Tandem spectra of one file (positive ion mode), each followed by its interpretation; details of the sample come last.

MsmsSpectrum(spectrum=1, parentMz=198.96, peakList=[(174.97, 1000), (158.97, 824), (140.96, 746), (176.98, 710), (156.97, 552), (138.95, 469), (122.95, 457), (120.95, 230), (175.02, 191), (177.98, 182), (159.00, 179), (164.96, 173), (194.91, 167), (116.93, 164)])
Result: Reads as inorganic or metal-containing ion. Confidence 0.80. Retention 6.2 min.

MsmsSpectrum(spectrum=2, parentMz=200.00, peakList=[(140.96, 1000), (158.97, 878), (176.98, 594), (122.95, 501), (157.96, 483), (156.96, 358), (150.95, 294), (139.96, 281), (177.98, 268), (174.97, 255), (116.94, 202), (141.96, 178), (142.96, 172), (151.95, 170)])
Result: Reads as inorganic or metal-containing ion. Confidence 0.80. Retention 6.5 min.

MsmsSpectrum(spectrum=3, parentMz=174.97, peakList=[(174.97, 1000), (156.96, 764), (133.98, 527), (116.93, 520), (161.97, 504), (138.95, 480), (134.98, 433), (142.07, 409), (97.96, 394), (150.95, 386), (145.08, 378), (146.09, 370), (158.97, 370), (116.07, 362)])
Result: Reads as inorganic or metal-containing ion. Confidence 0.65. Retention 6.6 min.

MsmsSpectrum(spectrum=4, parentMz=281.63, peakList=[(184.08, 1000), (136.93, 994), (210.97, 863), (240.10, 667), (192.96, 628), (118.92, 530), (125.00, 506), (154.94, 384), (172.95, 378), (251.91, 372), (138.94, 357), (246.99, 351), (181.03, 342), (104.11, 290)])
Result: Reads as inorganic or metal-containing ion. Confidence 0.65. Retention 6.3 min.

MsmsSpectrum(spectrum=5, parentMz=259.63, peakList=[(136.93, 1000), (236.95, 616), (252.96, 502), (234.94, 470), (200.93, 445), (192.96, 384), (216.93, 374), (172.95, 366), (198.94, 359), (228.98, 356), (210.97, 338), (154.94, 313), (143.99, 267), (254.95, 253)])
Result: Reads as inorganic or metal-containing ion. Confidence 0.65. Retention 6.2 min.

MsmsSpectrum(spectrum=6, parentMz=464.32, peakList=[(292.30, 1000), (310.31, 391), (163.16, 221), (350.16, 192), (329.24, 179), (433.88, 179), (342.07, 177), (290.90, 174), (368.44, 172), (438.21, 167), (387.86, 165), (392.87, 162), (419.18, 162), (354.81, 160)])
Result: Tentative composition C23H47NO6P+. This scan alone may not settle the call. Retention 6.5 min.

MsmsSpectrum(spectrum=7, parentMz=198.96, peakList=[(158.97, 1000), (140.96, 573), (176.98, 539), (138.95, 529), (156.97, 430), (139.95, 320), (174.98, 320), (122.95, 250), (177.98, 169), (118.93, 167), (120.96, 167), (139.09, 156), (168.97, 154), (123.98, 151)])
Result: Reads as inorganic or metal-containing ion. Confidence 0.80. Retention 6.5 min.

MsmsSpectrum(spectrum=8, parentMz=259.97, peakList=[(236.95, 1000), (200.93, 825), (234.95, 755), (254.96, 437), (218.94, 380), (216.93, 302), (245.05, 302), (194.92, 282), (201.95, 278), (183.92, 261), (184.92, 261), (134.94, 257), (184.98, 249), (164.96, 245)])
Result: Reads as inorganic or metal-containing ion. Confidence 0.65. Retention 5.9 min.

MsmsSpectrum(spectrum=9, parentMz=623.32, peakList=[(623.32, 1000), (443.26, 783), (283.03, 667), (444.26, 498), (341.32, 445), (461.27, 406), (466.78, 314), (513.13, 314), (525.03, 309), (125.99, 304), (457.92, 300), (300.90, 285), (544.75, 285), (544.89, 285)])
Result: Tentative composition C27H53NaO12P+. This ion alone may not settle the call. Retention 6.6 min.

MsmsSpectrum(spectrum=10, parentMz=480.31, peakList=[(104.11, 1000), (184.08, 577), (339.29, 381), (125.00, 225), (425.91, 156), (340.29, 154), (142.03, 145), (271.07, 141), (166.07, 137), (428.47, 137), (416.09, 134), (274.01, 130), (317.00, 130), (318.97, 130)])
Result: Tentative composition C23H47NO7P+. This scan alone may not settle the call. Retention 6.4 min.

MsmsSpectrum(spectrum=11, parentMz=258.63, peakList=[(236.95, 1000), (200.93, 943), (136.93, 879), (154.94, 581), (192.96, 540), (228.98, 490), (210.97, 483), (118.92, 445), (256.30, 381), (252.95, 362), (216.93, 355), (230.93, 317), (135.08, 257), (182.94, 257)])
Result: Reads as inorganic or metal-containing ion. Confidence 0.65. Retention 6.0 min.

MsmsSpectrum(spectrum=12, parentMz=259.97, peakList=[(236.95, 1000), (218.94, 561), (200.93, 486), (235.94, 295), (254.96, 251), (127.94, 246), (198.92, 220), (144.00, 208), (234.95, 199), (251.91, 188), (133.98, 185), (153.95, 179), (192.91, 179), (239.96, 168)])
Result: Reads as inorganic or metal-containing ion. Confidence 0.65. Retention 6.1 min.

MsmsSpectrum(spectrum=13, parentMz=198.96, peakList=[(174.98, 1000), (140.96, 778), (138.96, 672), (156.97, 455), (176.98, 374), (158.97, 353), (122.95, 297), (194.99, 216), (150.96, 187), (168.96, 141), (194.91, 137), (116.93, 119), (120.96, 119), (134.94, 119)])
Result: Reads as inorganic or metal-containing ion. Confidence 0.80. Retention 5.9 min.

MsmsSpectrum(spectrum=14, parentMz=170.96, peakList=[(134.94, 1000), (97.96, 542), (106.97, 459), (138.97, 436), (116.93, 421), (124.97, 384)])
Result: Reads as inorganic or metal-containing ion. Confidence 0.65. Retention 6.1 min.

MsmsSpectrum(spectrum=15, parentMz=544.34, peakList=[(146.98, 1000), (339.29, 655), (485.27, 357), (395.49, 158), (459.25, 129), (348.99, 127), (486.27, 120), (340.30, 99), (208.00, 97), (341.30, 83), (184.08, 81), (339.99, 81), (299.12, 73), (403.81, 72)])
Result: Tentative composition C28H51NO7P+. Retention 6.4 min.

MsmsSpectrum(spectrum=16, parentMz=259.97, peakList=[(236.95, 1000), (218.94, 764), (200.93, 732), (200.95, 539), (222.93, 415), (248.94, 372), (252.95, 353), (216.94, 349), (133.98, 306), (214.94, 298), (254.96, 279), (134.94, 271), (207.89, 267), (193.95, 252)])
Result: Reads as inorganic or metal-containing ion. Confidence 0.65. Retention 6.0 min.

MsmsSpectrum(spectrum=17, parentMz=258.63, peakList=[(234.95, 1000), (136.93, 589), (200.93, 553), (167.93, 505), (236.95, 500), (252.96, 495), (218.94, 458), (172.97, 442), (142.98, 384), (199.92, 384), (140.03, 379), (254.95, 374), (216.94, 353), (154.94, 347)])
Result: Reads as inorganic or metal-containing ion. Confidence 0.65. Retention 6.0 min.

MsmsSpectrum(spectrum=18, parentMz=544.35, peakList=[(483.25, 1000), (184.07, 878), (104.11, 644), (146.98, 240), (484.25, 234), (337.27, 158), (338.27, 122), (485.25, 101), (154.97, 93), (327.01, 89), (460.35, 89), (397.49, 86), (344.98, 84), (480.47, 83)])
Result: Tentative composition C28H51NO7P+. This scan alone may not settle the call. Retention 6.1 min.

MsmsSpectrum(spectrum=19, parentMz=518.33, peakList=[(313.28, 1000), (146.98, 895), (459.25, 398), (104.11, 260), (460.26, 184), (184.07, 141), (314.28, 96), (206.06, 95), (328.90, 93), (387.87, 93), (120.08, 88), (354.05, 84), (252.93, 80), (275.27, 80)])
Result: Tentative composition C26H49NO7P+. Retention 6.2 min.

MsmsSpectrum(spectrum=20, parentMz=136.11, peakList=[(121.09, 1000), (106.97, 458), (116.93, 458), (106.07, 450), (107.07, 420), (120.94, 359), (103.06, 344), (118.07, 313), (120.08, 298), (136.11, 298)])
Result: Tentative composition C9H14N+. Retention 6.6 min.

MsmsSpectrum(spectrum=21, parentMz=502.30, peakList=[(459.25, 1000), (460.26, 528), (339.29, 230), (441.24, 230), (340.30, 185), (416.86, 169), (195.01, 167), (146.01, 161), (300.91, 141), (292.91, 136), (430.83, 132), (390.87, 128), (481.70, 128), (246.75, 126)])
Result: Tentative composition C23H46NNaO7P+. This scan alone may not settle the call. Retention 6.4 min.

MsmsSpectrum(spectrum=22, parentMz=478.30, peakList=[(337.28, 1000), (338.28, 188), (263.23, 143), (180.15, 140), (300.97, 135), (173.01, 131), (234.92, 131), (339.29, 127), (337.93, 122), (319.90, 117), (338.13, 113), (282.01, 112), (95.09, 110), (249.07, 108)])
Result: Tentative composition C23H45NO7P+. This scan alone may not settle the call. Retention 5.9 min.

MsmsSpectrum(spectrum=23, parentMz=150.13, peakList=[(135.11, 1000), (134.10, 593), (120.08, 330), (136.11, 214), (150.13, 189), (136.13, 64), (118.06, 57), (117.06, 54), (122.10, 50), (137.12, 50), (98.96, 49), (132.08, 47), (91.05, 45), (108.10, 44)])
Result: Ion formula C10H16N+; adduct and structure open. This scan alone may not settle the call. Confidence 0.90. Retention 6.1 min.

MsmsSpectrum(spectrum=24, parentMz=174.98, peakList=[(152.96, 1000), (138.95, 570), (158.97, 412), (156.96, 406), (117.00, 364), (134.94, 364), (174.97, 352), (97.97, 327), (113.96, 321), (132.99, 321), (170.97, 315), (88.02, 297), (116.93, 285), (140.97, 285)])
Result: Reads as inorganic or metal-containing ion. Confidence 0.65. Retention 5.9 min.

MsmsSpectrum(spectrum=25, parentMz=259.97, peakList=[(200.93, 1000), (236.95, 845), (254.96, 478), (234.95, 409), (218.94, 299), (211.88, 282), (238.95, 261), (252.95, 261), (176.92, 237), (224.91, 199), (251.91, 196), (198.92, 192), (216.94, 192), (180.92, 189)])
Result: Reads as inorganic or metal-containing ion. Confidence 0.65. Retention 6.1 min.

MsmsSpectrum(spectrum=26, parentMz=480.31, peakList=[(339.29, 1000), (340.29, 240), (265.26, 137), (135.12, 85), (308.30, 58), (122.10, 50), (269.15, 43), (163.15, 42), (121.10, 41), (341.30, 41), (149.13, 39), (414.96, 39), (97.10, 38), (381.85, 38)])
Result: Tentative composition C23H47NO7P+. Class: Glycerophospholipids. This scan alone may not settle the call. Confidence 0.86. Retention 6.2 min.

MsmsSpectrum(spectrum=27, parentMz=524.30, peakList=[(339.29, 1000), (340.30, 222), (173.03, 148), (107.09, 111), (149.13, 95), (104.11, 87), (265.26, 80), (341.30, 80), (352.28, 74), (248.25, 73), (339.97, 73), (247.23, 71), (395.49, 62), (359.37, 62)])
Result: Tentative composition C24H47NO9P+. This scan alone may not settle the call. Retention 6.2 min.

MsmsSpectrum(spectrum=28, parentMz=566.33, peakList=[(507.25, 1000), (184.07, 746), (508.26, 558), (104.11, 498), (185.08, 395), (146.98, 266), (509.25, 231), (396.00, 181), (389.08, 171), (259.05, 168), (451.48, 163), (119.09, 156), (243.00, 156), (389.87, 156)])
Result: Ion formula C28H50NNaO7P+; adduct and structure open. This scan alone may not settle the call. Retention 6.1 min.

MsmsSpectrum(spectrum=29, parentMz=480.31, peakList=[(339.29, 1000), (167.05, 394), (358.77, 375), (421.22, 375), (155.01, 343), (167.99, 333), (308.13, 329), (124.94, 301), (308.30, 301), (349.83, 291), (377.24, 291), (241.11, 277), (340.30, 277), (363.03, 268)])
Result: Ion formula C23H47NO7P+; adduct and structure open. This scan alone may not settle the call. Retention 6.4 min.

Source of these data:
Source: Homo sapiens
Mass spectrometer: maXis
Preparation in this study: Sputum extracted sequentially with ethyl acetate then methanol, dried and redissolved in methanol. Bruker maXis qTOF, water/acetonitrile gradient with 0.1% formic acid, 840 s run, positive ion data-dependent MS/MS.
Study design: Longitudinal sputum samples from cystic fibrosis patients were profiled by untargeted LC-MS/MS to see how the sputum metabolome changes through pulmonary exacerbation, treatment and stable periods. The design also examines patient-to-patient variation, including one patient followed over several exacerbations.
Extract: ethyl acetate then methanol
Method: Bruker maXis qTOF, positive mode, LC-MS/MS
Clinical group: cystic fibrosis
Material: sputum
Study: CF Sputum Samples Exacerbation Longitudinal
